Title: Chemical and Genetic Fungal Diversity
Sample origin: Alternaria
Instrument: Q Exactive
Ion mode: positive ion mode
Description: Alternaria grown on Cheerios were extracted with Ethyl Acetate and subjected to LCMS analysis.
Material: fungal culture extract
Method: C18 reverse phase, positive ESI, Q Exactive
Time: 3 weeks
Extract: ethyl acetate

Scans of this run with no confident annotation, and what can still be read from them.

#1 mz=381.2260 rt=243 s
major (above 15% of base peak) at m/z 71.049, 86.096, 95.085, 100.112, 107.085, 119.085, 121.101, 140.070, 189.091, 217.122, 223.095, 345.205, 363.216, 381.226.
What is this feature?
Mass differences fit H2O to 363.216, 2 H2O to 345.205. Small ions: 140.070 C7H10NO2+, 119.085 C9H11+, 107.085 C8H11+, 100.112 C6H14N+, 95.085 C7H11+, 86.096 C5H12N+, 71.049 C4H7O+. Possible markers: 86.096 (leucine or isoleucine immonium).

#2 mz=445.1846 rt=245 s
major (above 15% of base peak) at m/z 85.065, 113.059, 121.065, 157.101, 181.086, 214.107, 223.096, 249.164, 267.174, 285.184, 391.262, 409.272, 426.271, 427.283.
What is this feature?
Ion formula probably C24H29O8+. Estimated probability 0.78.
Assigned peaks: m/z 285.184 C19H25O2+ (loss of C5H4O6); m/z 267.174 C19H23O+ (loss of C5H6O7); m/z 249.164 C19H21+ (loss of C5H8O8); m/z 223.096 C12H15O4+; m/z 181.086 C10H13O3+; m/z 157.101 C12H13+; m/z 121.065 C8H9O+; m/z 113.059 C6H9O2+; m/z 85.065 C5H9O+

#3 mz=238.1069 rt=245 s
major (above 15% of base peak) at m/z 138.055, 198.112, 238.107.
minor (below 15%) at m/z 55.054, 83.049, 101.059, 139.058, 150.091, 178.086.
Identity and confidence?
Likely formula C12H16NO4 ([M]+, ion C12H16NO4+). Estimated probability 0.79.
Possible structures for C12H16NO4 [M]+ (probability): COC(=O)c1ccc[n+](CCCCC(=O)O)c1 (in silico): 0.12; not listed: 0.88
Assigned peaks: m/z 238.107 precursor; m/z 178.086 C10H12NO2+ (loss of C2H4O2); m/z 150.091 C9H12NO+ (loss of C3H4O3); m/z 138.055 C7H8NO2+ (loss of C5H8O2); m/z 101.059 C5H9O2+ (loss of C7H7NO2); m/z 83.049 C5H7O+ (loss of C7H9NO3); m/z 55.054 C4H7+ (loss of C8H9NO4)

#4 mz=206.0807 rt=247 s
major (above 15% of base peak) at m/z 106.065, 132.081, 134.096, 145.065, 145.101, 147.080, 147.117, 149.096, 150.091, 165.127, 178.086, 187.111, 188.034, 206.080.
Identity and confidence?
Composition C11H12NO3+; not identified further. Estimated probability 0.99.
Assigned peaks: m/z 206.080 precursor; m/z 178.086 C10H12NO2+ (loss of CO); m/z 150.091 C9H12NO+ (loss of C2O2); m/z 147.080 C10H11O+ (loss of CHNO2); m/z 145.065 C10H9O+ (loss of CH3NO2); m/z 134.096 C9H12N+ (loss of C2O3); m/z 132.081 C9H10N+ (loss of C2H2O3); m/z 106.065 C7H8N+ (loss of C4H4O3)

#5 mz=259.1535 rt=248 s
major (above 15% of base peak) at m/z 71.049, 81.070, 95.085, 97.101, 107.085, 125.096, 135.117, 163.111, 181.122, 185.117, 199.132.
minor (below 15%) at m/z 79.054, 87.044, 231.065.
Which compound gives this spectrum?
Likely formula C13H22O5 ([M+H]+, ion C13H23O5+). Estimated probability 0.79.
Assigned peaks: m/z 199.132 C11H19O3+ (loss of C2H4O2); m/z 185.117 C10H17O3+ (loss of C3H6O2); m/z 181.122 C11H17O2+ (loss of C2H6O3); m/z 163.111 C11H15O+ (loss of C2H8O4); m/z 135.117 C10H15+ (loss of C3H8O5); m/z 125.096 C8H13O+ (loss of C5H10O4); m/z 107.085 C8H11+ (loss of C5H12O5); m/z 97.101 C7H13+ (loss of C6H10O5); m/z 95.085 C7H11+ (loss of C6H12O5); m/z 87.044 C4H7O2+ (loss of C9H16O3); m/z 81.070 C6H9+ (loss of C7H14O5); m/z 79.054 C6H7+ (loss of C7H16O5); m/z 71.049 C4H7O+ (loss of C9H16O4)

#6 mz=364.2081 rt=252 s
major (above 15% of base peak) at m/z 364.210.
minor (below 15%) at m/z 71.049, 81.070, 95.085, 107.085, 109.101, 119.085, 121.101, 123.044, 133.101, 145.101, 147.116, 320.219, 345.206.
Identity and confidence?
Ion formula probably C18H31NNaO5+. Another ion of the same compound would help confirm this. Estimated probability 0.78.
Assigned peaks: m/z 364.210 precursor; m/z 320.219 C17H31NNaO3+ (loss of CO2); m/z 147.116 C11H15+; m/z 145.101 C11H13+; m/z 133.101 C10H13+; m/z 123.044 C7H7O2+; m/z 119.085 C9H11+; m/z 109.101 C8H13+; m/z 107.085 C8H11+; m/z 95.085 C7H11+; m/z 81.070 C6H9+; m/z 71.049 C4H7O+

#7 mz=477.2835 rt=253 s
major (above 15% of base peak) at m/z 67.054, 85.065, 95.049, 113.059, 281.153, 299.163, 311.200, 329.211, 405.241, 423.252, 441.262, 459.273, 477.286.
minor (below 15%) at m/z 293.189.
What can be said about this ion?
Likely formula C27H40O7 ([M+H]+, ion C27H41O7+). Estimated probability 0.80.
Assigned peaks: m/z 477.286 precursor; m/z 459.273 C27H39O6+ (loss of H2O); m/z 441.262 C27H37O5+ (loss of 2 H2O); m/z 423.252 C27H35O4+ (loss of 3 H2O); m/z 405.241 C27H33O3+ (loss of H8O4); m/z 329.211 C21H29O3+ (loss of C6H12O4); m/z 311.200 C21H27O2+ (loss of C6H14O5); m/z 299.163 C19H23O3+ (loss of C8H18O4); m/z 113.059 C6H9O2+; m/z 95.049 C6H7O+; m/z 85.065 C5H9O+; m/z 67.054 C5H7+

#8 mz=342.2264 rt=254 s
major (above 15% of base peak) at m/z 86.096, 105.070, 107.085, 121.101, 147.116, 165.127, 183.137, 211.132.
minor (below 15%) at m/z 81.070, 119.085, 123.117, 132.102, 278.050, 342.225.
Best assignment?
Likely formula C18H31NO5 ([M+H]+, ion C18H32NO5+). Likely class: Carboxylic acids and derivatives. Estimated probability 0.88.
Assigned peaks: m/z 342.225 precursor; m/z 211.132 C12H19O3+ (loss of C6H13NO2); m/z 183.137 C11H19O2+ (loss of C7H13NO3); m/z 165.127 C11H17O+ (loss of C7H15NO4); m/z 147.116 C11H15+ (loss of C7H17NO5); m/z 132.102 C6H14NO2+; m/z 123.117 C9H15+; m/z 119.085 C9H11+; m/z 107.085 C8H11+; m/z 105.070 C8H9+; m/z 86.096 C5H12N+; m/z 81.070 C6H9+

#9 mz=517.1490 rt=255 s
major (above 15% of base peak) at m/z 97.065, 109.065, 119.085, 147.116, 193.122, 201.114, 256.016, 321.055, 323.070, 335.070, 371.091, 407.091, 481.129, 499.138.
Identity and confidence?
Likely metal adduct ion. Estimated probability 0.52.

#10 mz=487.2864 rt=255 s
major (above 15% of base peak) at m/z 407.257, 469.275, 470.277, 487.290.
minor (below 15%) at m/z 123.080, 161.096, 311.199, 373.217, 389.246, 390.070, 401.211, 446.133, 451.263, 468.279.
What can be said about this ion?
Small ions: 123.080 C8H11O+. Candidate ion formulas, none certain: C29H43O4S+ (score 0.21, explains 67%).

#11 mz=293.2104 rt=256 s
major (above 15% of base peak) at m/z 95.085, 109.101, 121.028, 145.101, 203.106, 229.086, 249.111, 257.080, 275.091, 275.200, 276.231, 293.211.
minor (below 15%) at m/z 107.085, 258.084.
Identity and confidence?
Composition C18H29O3+; not identified further. Estimated probability 0.98.
Assigned peaks: m/z 293.211 precursor; m/z 275.200 C18H27O2+ (loss of H2O); m/z 145.101 C11H13+ (loss of C7H16O3); m/z 121.028 C7H5O2+ (loss of C11H24O); m/z 109.101 C8H13+ (loss of C10H16O3); m/z 107.085 C8H11+ (loss of C10H18O3); m/z 95.085 C7H11+ (loss of C11H18O3)

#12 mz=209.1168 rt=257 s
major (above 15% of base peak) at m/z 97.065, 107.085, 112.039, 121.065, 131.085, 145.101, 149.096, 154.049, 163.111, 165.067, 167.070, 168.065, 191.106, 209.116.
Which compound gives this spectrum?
Composition C12H17O3+; not identified further. Estimated probability 0.98.
Assigned peaks: m/z 209.116 precursor; m/z 191.106 C12H15O2+ (loss of H2O); m/z 167.070 C9H11O3+ (loss of C3H6); m/z 163.111 C11H15O+ (loss of CH2O2); m/z 149.096 C10H13O+ (loss of C2H4O2); m/z 145.101 C11H13+ (loss of CH2O2 + H2O); m/z 131.085 C10H11+ (loss of C2H6O3); m/z 121.065 C8H9O+ (loss of C4H8O2); m/z 107.085 C8H11+ (loss of C4H6O3); m/z 97.065 C6H9O+ (loss of C6H8O2)

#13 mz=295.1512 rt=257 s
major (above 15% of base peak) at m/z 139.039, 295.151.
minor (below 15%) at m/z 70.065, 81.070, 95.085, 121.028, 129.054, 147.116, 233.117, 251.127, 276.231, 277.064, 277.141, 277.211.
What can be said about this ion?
Mass differences fit H2O to 277.141. Small ions: 129.054 C6H9O3+, 95.085 C7H11+, 81.070 C6H9+, 70.065 C4H8N+. Possible markers: 70.065 (proline immonium).

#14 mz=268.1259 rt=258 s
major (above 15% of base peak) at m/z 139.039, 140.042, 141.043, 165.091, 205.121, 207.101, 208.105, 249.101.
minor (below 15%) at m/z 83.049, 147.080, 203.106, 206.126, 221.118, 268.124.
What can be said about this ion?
Small ions: 83.049 C5H7O+.

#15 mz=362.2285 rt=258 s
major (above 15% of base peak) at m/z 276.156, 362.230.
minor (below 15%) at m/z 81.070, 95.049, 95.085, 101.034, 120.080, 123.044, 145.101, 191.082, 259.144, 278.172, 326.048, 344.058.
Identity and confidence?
Likely formula C19H33NO4 ([M+Na]+, ion C19H33NNaO4+). This scan alone may not settle the call. Estimated probability 0.81.
Assigned peaks: m/z 362.230 precursor; m/z 278.172 C14H25NNaO3+ (loss of C5H8O); m/z 276.156 C14H23NNaO3+ (loss of C5H10O); m/z 145.101 C11H13+; m/z 123.044 C7H7O2+; m/z 120.080 C8H10N+; m/z 95.085 C7H11+; m/z 95.049 C6H7O+; m/z 81.070 C6H9+

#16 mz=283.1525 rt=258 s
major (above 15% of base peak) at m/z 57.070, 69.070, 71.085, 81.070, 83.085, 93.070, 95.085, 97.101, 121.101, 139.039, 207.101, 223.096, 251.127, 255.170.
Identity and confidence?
Mass differences fit CH4O to 251.127. Small ions: 139.039 C7H7O3+, 97.101 C7H13+, 95.085 C7H11+, 93.070 C7H9+, 83.085 C6H11+, 81.070 C6H9+, 71.085 C5H11+, 69.070 C5H9+, 57.070 C4H9+.

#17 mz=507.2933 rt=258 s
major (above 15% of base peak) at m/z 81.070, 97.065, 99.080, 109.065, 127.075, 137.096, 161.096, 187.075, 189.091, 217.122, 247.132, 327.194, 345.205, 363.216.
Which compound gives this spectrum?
Ion formula probably C28H43O8+. Estimated probability 0.81.
Assigned peaks: m/z 363.216 C21H31O5+ (loss of C7H12O3); m/z 345.205 C21H29O4+ (loss of C7H14O4); m/z 327.194 C21H27O3+ (loss of C7H16O5); m/z 247.132 C15H19O3+; m/z 217.122 C14H17O2+; m/z 189.091 C12H13O2+; m/z 187.075 C12H11O2+; m/z 161.096 C11H13O+; m/z 137.096 C9H13O+; m/z 127.075 C7H11O2+; m/z 109.065 C7H9O+; m/z 99.080 C6H11O+; m/z 97.065 C6H9O+; m/z 81.070 C6H9+

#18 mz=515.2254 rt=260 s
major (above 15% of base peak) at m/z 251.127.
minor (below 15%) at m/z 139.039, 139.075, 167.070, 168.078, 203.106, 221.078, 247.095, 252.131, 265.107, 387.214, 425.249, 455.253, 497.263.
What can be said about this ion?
Ion formula probably C28H35O9+. Estimated probability 0.51.
Assigned peaks: m/z 265.107 C14H17O5+; m/z 251.127 C14H19O4+; m/z 247.095 C14H15O4+; m/z 203.106 C13H15O2+; m/z 167.070 C9H11O3+; m/z 139.075 C8H11O2+; m/z 139.039 C7H7O3+

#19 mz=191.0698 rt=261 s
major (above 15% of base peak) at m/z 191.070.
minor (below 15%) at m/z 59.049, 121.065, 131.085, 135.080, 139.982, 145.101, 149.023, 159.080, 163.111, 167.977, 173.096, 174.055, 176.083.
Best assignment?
Composition C11H11O3+; not identified further. May be an in-source fragment.

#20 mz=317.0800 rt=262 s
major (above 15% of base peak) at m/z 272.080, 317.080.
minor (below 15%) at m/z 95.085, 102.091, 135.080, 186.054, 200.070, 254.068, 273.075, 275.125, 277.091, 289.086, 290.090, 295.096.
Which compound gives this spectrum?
Ion formula probably C20H13O4+. Another ion of the same compound would help confirm this.

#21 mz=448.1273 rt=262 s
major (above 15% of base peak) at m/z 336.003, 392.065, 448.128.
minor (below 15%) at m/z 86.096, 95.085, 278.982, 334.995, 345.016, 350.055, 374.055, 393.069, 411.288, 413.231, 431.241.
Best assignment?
Likely metal adduct ion. Estimated probability 0.50.

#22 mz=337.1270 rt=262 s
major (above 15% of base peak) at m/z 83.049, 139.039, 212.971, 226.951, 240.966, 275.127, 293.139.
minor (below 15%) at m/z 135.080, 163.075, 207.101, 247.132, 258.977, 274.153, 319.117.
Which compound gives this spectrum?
Likely formula C17H20O7 ([M+H]+, ion C17H21O7+). Estimated probability 0.87.
Assigned peaks: m/z 319.117 C17H19O6+ (loss of H2O); m/z 293.139 C16H21O5+ (loss of CO2); m/z 275.127 C16H19O4+ (loss of CH2O3); m/z 247.132 C15H19O3+ (loss of C2H2O4); m/z 207.101 C12H15O3+ (loss of C5H6O4); m/z 163.075 C10H11O2+ (loss of C7H10O5); m/z 139.039 C7H7O3+ (loss of C10H14O4); m/z 135.080 C9H11O+; m/z 83.049 C5H7O+

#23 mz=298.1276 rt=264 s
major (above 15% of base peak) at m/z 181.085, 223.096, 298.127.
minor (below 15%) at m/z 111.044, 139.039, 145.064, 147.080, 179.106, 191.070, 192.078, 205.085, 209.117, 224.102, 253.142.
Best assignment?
Ion formula probably C14H20NO6+. Estimated probability 0.81.
Assigned peaks: m/z 298.127 precursor; m/z 223.096 C12H15O4+ (loss of C2H5NO2); m/z 209.117 C12H17O3+ (loss of C2H3NO3); m/z 205.085 C12H13O3+ (loss of C2H7NO3); m/z 191.070 C11H11O3+ (loss of C3H9NO3); m/z 181.085 C10H13O3+ (loss of C4H7NO3); m/z 147.080 C10H11O+ (loss of C4H9NO5); m/z 111.044 C6H7O2+ (loss of C8H13NO4)

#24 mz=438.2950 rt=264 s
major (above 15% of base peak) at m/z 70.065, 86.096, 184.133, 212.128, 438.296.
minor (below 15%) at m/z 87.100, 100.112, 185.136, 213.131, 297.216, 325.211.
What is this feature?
Likely formula C23H39N3O5 ([M+H]+, ion C23H40N3O5+). Likely class: Peptidomimetics. Estimated probability 0.82.
Assigned peaks: m/z 438.296 precursor; m/z 325.211 C17H29N2O4+ (loss of C6H11NO); m/z 212.128 C11H18NO3+; m/z 184.133 C10H18NO2+; m/z 100.112 C6H14N+; m/z 86.096 C5H12N+; m/z 70.065 C4H8N+

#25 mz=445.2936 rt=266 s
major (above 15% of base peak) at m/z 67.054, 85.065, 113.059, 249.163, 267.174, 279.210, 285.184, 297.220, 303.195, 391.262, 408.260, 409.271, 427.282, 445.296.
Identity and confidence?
Likely formula C27H40O5 ([M+H]+, ion C27H41O5+). Likely class: Steroids and steroid derivatives. Estimated probability 0.78.
Assigned peaks: m/z 445.296 precursor; m/z 427.282 C27H39O4+ (loss of H2O); m/z 409.271 C27H37O3+ (loss of 2 H2O); m/z 391.262 C27H35O2+ (loss of 3 H2O); m/z 303.195 C19H27O3+ (loss of C8H14O2); m/z 297.220 C21H29O+ (loss of C6H12O4); m/z 285.184 C19H25O2+ (loss of C8H16O3); m/z 279.210 C21H27+ (loss of C6H14O5); m/z 267.174 C19H23O+ (loss of C8H18O4); m/z 113.059 C6H9O2+; m/z 85.065 C5H9O+; m/z 67.054 C5H7+

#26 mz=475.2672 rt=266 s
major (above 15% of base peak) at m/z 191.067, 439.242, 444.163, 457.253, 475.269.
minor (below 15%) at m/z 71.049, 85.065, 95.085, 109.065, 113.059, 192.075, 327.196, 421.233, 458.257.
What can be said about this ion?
Composition C27H39O7+; not identified further.

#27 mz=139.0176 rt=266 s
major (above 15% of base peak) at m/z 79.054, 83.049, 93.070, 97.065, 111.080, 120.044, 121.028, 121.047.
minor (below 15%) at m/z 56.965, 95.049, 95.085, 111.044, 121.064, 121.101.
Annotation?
Probably not a sample metabolite as such: calcium adduct ion, CaC4H7N2O+. This scan alone may not settle the call. Estimated probability 0.77.

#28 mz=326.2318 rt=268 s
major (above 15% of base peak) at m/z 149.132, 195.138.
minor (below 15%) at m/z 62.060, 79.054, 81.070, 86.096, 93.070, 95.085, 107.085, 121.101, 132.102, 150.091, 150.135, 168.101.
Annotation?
Likely formula C18H31NO4 ([M+H]+, ion C18H32NO4+). Estimated probability 0.85.
Possible structures for C18H31NO4 [M+H]+ (probability): N-<9,10-dihydrojasmonoyl>-(S)-isoleucine, CCCCCC1C(=O)CCC1CC(=O)NC(C(=O)O)C(C)CC: 0.19; not listed: 0.81
Assigned peaks: m/z 195.138 C12H19O2+ (loss of C6H13NO2); m/z 168.101 C9H14NO2+ (loss of C9H18O2); m/z 150.091 C9H12NO+ (loss of C9H20O3); m/z 149.132 C11H17+ (loss of C7H15NO4); m/z 132.102 C6H14NO2+ (loss of C12H18O2); m/z 107.085 C8H11+; m/z 95.085 C7H11+; m/z 93.070 C7H9+; m/z 86.096 C5H12N+; m/z 81.070 C6H9+; m/z 79.054 C6H7+; m/z 62.060 C2H8NO+

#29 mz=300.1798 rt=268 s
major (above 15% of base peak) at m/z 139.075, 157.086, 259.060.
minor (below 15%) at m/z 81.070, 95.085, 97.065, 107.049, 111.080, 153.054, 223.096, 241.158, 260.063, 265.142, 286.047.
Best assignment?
Ion formula probably C15H26NO5+. Much of the strong signal is not assigned to this ion.
